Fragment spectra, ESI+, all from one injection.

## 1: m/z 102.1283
41.0389 / 10 "C3H5+ loss of C3H11N";
44.0500 / 10 "C2H6N+ loss of C4H10";
46.0653 / 37 "C2H8N+ loss of C4H8";
57.9346 / 6;
58.0653 / 100 "C3H8N+ loss of C3H8";
72.0808 / 17 "C4H10N+ loss of C2H6";
72.9367 / 6;
74.0965 / 33 "C4H12N+ loss of C2H4";
102.1276 / 33 "precursor"
Annotation: Likely Triethylamine, CCN(CC)CC (C6H15N, [M+H]+).
Candidates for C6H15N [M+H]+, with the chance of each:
- Triethylamine, CCN(CC)CC, p=0.80
- other, p=0.20

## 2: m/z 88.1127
41.0389 / 43 "C3H5+ loss of C2H9N";
43.0544 / 50 "C3H7+ loss of C2H7N";
44.0499 / 13 "C2H6N+ loss of C3H8";
46.0654 / 100 "C2H8N+ loss of C3H6";
55.9570 / 4;
59.9303 / 5;
60.0812 / 4 "C3H10N+ loss of C2H4";
88.1129 / 7 "precursor"
Annotation: C5H14N+; most likely C5H13N as [M+H]+. No structure assigned.
Candidates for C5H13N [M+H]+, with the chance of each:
- N-ethylpropan-1-amine, CCCNCC, p=0.16
- N,N-dimethylpropan-1-amine, CCCN(C)C, p=0.08
- N-ethylpropan-2-amine, CCNC(C)C, p=0.04
- methanidyl-methyl-propan-2-ylazanium, [CH2-][NH+](C)C(C)C, p=0.03
- other, p=0.69

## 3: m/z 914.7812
261.2199 / 8;
597.4870 / 22 "C39H65O4+";
599.5008 / 14 "C39H67O4+";
601.5171 / 15 "C39H69O4+";
861.7314 / 5 "C57H97O5+ loss of 2 H2O + NH3";
879.7434 / 100 "C57H99O6+ loss of H2O + NH3";
880.7454 / 21
Annotation: Ion formula probably C57H104NO7+.

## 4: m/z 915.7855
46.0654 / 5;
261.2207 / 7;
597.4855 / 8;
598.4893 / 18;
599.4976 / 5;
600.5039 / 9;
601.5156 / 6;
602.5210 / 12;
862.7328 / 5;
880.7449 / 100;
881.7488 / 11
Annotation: Ion formula C57H104NO7+; adduct and structure open. The selected precursor is its M+1 isotope peak.

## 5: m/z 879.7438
67.0547 / 1 "C5H7+";
79.0545 / 1 "C6H7+";
81.0704 / 1 "C6H9+";
83.0865 / 1;
121.1007 / 1 "C9H13+";
122.1031 / 1;
133.1012 / 1 "C10H13+";
175.1423 / 1;
233.2255 / 1 "C17H29+";
241.1956 / 1 "C18H25+";
259.2039 / 1;
261.2194 / 1;
263.2339 / 1;
265.2462 / 1;
284.2069 / 1;
287.2325 / 2;
462.3855 / 1;
485.3718 / 1;
505.4207 / 1;
523.4473 / 1;
552.5013 / 1;
575.5056 / 1;
577.5104 / 1;
597.4855 / 13 "C39H65O4+";
598.4904 / 2;
599.5005 / 2 "C39H67O4+";
600.5078 / 1;
601.5060 / 1;
603.5300 / 1;
613.4835 / 1 "C39H65O5+";
623.4971 / 2;
625.5216 / 1;
767.6281 / 1;
833.3179 / 1;
861.7249 / 1;
879.7408 / 100 "precursor"
Annotation: Ion formula probably C57H99O6+.

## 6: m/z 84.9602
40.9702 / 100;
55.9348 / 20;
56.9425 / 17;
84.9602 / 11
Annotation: Likely inorganic or metal-containing ion.

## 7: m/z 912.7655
46.0658 / 10;
267.2104 / 11 "C20H27+";
283.2051 / 5 "C20H27O+";
285.2212 / 39 "C20H29O+";
549.4835 / 4;
575.5014 / 80 "C37H67O4+";
576.5042 / 13;
577.5173 / 11 "C37H69O4+";
595.4711 / 6 "C39H63O4+";
597.4841 / 10;
621.4855 / 17;
623.5032 / 5 "C41H67O4+";
877.7258 / 100 "C57H97O6+ loss of H2O + NH3";
878.7282 / 23
Annotation: Ion formula probably C57H102NO7+.

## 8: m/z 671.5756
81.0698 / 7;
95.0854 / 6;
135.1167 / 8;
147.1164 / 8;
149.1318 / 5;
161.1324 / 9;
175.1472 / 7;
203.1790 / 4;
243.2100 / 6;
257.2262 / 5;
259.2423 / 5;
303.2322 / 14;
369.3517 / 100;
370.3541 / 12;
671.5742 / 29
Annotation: Candidate ion formulas, none certain: C45H76NaO2+ 0.29; C47H75O2+ 0.09. Fragments with one fitting formula: 161.1324 C12H17+, 149.1318 C11H17+, 147.1164 C11H15+, 135.1167 C10H15+, 95.0854 C7H11+, 81.0698 C6H9+.

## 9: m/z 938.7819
46.0655 / 31;
285.2209 / 16 "C20H29O+";
293.2260 / 4 "C22H29+";
311.2365 / 20 "C22H31O+";
575.5020 / 28 "C37H67O4+";
576.5053 / 8;
577.5134 / 6;
599.5007 / 5 "C39H67O4+";
601.5173 / 98 "C39H69O4+";
602.5203 / 20;
613.4824 / 4 "C39H65O5+";
621.4871 / 20 "C41H65O4+";
623.5027 / 31 "C41H67O4+";
624.5052 / 7;
647.5021 / 19;
649.5169 / 4 "C43H69O4+";
903.7410 / 100 "C59H99O6+ loss of H2O + NH3";
904.7450 / 20;
938.7686 / 16 "precursor"
Annotation: Ion formula probably C59H104NO7+.

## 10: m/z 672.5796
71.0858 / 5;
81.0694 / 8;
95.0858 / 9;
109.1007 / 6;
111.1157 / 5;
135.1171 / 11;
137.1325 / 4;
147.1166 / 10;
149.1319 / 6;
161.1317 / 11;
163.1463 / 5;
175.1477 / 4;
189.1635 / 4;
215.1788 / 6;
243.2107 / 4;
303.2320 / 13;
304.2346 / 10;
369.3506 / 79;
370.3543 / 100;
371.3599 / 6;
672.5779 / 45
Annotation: Fragments with one fitting formula: 149.1319 C11H17+, 147.1166 C11H15+, 135.1171 C10H15+, 109.1007 C8H13+, 95.0858 C7H11+, 81.0694 C6H9+.

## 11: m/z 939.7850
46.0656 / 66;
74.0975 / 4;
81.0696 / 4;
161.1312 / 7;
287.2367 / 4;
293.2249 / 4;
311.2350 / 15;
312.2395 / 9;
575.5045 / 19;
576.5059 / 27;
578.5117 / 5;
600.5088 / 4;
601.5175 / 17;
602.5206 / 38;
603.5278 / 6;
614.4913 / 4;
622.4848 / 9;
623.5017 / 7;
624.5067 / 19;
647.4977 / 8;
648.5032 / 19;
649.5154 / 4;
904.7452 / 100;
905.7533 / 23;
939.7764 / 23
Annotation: Losses from the precursor: H2O + NH3 to 904.7452. Fragments with one fitting formula: 46.0656 C2H8N+.

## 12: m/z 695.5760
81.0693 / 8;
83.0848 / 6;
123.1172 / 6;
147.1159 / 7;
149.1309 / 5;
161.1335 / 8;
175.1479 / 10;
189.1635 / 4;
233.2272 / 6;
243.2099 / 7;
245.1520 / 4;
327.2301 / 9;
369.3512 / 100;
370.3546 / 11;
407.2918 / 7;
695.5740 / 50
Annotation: Fragments with one fitting formula: 123.1172 C9H15+, 83.0848 C6H11+, 81.0693 C6H9+.

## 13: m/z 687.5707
109.1011 / 1 "C8H13+";
111.1153 / 1;
123.1161 / 1 "C9H15+";
147.1163 / 1 "C11H15+";
161.1326 / 1 "C12H17+";
175.1485 / 1 "C13H19+";
189.1657 / 1;
203.1788 / 1 "C15H23+";
301.2136 / 2 "C18H30NaO2+";
319.2244 / 13 "C18H32NaO3+";
320.2261 / 1;
369.3520 / 10 "C27H45+";
687.5678 / 100 "precursor"
Annotation: Ion formula probably C45H76NaO3+. This spectrum alone may not be enough to confirm it.

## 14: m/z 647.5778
67.0548 / 2 "C5H7+";
81.0700 / 16 "C6H9+";
93.0693 / 4 "C7H9+";
95.0853 / 8 "C7H11+";
97.1005 / 2 "C7H13+";
107.0854 / 3 "C8H11+";
109.1004 / 4 "C8H13+";
123.1170 / 6 "C9H15+";
135.1156 / 2;
137.1322 / 3 "C10H17+";
149.1304 / 2;
151.1481 / 3 "C11H19+";
161.1312 / 2;
163.1489 / 2 "C12H19+";
187.1474 / 2 "C14H19+";
203.1796 / 2 "C15H23+";
215.1783 / 2 "C16H23+";
219.2101 / 2 "C16H27+";
233.2266 / 2 "C17H29+";
243.2099 / 2 "C18H27+";
261.2202 / 2 "C18H29O+";
277.2164 / 2 "C18H29O2+";
279.2318 / 28 "C18H31O2+";
280.2339 / 2;
305.2467 / 2 "C20H33O2+";
319.2637 / 2 "C21H35O2+";
331.2630 / 2 "C22H35O2+";
341.3188 / 2 "C25H41+";
345.2762 / 2;
359.2939 / 17 "C24H39O2+";
360.2990 / 2;
369.3511 / 10 "C27H45+";
371.2942 / 8 "C25H39O2+";
385.3088 / 3 "C26H41O2+";
477.4433 / 3 "C35H57+ loss of C10H18O2";
647.5751 / 100 "precursor"
Annotation: Ion formula probably C45H75O2+.

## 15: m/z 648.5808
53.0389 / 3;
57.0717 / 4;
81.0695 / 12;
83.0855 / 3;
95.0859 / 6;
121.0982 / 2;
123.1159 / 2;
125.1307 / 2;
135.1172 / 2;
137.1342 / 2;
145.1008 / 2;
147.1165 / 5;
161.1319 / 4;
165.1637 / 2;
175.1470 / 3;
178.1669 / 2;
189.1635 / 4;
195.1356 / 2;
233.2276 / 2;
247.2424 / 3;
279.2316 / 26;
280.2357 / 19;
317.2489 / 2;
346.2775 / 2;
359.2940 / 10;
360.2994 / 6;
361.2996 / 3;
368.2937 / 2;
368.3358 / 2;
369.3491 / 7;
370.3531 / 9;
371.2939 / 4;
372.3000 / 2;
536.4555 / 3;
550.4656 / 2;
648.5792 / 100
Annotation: Fragments with one fitting formula: 165.1637 C12H21+, 161.1319 C12H17+, 147.1165 C11H15+, 145.1008 C11H13+, 135.1172 C10H15+, 95.0859 C7H11+, 83.0855 C6H11+, 81.0695 C6H9+, 53.0389 C4H5+.

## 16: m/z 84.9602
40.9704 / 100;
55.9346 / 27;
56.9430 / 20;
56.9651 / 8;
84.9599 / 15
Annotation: Likely inorganic or metal-containing ion.

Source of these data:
Organism or sample type: Homo sapiens
Mass spectrometer: 6545 Q-TOF LC/MS
Study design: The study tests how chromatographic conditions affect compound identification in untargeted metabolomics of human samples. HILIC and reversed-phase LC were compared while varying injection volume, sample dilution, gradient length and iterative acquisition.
Dose: 30 uL injection
Title: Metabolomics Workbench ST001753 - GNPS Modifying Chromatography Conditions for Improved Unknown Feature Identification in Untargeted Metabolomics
Keywords: GNPS
Repository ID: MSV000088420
